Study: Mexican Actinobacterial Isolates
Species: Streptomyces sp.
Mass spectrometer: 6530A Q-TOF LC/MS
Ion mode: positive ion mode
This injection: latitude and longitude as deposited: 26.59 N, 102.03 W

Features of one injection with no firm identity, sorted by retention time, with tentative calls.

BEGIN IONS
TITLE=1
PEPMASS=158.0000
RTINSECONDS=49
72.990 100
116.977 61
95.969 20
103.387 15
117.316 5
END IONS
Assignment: Reads as inorganic or metal-containing ion.

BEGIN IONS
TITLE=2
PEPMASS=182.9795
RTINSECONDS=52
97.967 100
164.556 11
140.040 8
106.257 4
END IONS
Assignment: Reads as inorganic or metal-containing ion. A better scan would help confirm this.

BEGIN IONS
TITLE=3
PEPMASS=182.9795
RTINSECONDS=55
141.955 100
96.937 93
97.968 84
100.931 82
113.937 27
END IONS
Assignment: Reads as inorganic or metal-containing ion.
